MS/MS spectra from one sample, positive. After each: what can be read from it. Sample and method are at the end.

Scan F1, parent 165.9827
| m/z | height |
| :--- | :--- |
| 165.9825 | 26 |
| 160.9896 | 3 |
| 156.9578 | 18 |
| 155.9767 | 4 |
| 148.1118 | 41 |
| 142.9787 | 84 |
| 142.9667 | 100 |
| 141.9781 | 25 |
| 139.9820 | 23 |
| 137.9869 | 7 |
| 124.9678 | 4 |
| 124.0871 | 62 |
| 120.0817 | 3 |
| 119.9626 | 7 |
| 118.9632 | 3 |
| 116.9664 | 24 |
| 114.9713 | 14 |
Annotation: Likely inorganic or metal-containing ion. tR 3.8 min.

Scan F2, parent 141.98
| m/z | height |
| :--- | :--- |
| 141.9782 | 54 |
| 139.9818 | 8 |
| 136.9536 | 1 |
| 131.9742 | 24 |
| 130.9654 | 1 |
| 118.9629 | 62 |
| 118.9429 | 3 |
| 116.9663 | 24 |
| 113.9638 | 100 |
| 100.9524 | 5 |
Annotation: Likely inorganic or metal-containing ion. tR 3.2 min.

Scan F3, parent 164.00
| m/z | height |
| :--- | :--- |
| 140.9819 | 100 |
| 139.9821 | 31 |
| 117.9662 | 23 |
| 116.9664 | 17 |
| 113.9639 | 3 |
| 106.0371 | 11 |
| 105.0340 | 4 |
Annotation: Likely inorganic or metal-containing ion. tR 3.6 min.

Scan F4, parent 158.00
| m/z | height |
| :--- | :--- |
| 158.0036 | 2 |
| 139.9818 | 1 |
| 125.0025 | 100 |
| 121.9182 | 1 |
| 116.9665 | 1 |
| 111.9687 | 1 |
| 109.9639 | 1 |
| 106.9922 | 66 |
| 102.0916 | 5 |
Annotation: Unknown. tR 3.6 min.

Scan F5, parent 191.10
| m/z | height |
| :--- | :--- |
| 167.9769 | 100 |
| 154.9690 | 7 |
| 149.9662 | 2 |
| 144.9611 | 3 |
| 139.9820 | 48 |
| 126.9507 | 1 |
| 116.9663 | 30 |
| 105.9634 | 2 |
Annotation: Likely inorganic or metal-containing ion. tR 3.1 min.

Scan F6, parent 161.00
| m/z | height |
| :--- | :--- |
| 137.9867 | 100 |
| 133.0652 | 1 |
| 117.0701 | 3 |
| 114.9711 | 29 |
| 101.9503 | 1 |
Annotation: Likely inorganic or metal-containing ion. tR 3.7 min.

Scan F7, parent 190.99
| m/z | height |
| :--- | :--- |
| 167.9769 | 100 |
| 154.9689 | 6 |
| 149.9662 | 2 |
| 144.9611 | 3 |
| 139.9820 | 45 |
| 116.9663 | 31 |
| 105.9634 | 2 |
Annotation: Likely inorganic or metal-containing ion. tR 3.8 min.

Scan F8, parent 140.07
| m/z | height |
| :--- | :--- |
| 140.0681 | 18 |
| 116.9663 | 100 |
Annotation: Likely inorganic or metal-containing ion. A better scan would help confirm this. tR 3.1 min.

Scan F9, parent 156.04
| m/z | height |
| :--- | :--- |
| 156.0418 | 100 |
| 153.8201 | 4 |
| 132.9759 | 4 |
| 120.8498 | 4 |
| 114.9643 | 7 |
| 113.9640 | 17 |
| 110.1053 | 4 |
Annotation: Likely inorganic or metal-containing ion. tR 3.1 min.

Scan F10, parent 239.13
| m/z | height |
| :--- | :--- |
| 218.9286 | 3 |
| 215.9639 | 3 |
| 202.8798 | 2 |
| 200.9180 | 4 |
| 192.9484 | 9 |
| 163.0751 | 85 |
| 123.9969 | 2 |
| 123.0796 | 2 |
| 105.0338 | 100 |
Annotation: Not annotated. tR 3.6 min.

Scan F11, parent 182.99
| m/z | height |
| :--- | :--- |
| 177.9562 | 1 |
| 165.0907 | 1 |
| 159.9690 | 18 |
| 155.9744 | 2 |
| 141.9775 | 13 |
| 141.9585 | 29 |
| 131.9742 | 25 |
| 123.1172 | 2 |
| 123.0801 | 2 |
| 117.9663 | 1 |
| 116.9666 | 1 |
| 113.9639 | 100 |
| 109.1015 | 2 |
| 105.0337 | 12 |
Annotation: Likely inorganic or metal-containing ion. tR 3.6 min.

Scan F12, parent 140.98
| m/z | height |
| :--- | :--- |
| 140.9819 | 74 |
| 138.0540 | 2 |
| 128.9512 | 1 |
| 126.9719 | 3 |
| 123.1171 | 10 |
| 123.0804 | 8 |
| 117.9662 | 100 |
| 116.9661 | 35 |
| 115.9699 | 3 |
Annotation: Likely inorganic or metal-containing ion. tR 3.4 min.

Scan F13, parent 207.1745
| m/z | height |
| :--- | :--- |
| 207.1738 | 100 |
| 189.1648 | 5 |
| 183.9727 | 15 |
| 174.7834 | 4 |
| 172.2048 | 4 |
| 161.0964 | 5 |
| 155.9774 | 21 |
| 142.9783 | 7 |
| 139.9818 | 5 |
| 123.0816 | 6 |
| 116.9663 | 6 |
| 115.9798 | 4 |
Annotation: Small ions: 172.2048 C11H26N+. tR 3.4 min.

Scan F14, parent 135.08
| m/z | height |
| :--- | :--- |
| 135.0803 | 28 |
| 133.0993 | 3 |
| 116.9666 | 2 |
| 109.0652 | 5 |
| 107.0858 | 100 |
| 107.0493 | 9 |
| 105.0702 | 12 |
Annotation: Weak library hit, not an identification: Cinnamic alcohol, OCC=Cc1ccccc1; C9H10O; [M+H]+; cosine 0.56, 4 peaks. tR 3.0 min.

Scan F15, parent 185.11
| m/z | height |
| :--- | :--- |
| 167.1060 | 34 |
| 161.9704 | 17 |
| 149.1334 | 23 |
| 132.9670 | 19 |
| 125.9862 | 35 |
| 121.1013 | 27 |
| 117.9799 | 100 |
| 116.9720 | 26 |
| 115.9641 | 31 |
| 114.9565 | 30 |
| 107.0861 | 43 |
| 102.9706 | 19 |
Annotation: Small ions: 149.1334 C11H17+, 107.0861 C8H11+. tR 3.9 min.

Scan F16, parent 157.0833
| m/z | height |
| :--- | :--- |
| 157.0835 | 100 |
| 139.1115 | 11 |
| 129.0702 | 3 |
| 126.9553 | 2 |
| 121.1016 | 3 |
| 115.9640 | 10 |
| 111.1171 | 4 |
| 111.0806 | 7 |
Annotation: Unassigned. tR 3.2 min.

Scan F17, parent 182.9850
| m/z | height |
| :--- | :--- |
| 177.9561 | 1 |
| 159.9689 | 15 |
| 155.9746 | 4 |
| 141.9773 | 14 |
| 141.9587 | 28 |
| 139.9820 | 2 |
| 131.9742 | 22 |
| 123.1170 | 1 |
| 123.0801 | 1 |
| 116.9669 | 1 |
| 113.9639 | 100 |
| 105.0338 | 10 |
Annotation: Likely inorganic or metal-containing ion. tR 3.1 min.

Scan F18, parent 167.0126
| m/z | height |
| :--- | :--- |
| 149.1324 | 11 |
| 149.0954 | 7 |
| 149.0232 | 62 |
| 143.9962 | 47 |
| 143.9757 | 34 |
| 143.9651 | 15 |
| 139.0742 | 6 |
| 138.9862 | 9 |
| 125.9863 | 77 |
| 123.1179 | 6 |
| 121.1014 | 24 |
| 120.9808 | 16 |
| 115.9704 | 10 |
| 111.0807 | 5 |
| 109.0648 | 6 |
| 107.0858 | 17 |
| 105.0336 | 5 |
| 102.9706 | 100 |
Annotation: Likely metal adduct ion. tR 3.6 min.

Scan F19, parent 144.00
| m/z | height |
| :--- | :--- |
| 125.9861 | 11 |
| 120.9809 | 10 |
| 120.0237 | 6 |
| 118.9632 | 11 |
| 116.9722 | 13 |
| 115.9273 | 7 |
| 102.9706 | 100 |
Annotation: Likely inorganic or metal-containing ion. tR 3.1 min.

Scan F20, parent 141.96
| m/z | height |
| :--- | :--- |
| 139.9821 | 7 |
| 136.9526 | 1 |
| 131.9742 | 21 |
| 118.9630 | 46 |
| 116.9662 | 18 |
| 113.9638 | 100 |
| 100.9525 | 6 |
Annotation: Likely inorganic or metal-containing ion. tR 3.6 min.

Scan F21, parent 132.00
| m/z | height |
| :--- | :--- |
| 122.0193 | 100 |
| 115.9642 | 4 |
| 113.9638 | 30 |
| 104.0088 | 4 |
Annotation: Likely inorganic or metal-containing ion. A better scan would help confirm this. tR 3.3 min.

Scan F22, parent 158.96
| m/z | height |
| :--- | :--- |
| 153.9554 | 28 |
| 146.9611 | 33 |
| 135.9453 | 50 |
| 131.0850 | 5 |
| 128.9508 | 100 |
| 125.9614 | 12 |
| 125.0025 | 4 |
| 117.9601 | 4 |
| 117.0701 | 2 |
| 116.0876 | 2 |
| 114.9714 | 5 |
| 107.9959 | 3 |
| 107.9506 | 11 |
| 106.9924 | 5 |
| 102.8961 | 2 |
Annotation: Likely inorganic or metal-containing ion. tR 3.8 min.

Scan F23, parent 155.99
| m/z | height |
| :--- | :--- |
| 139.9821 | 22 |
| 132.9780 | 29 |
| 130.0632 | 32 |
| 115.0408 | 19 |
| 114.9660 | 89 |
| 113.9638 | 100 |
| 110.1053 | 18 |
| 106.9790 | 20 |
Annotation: Likely inorganic or metal-containing ion. tR 3.1 min.

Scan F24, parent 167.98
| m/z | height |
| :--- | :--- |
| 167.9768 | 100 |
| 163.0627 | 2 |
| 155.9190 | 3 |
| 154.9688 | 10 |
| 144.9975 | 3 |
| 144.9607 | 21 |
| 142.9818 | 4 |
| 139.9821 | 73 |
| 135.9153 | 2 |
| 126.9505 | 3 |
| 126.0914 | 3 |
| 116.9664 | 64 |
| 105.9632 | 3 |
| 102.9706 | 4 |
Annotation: Likely inorganic or metal-containing ion. tR 3.9 min.

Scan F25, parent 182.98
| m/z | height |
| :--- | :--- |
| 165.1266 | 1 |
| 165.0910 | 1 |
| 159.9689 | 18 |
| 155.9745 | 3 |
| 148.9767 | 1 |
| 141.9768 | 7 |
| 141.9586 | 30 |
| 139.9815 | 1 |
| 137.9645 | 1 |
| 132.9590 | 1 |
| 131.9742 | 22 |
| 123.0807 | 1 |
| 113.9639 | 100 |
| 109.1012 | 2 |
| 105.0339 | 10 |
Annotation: Likely inorganic or metal-containing ion. A better scan would help confirm this. tR 3.9 min.

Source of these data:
Instrument: qExactive
Run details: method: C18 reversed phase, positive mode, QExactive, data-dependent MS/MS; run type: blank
Dataset: Fermentation Festival Samples GNPS
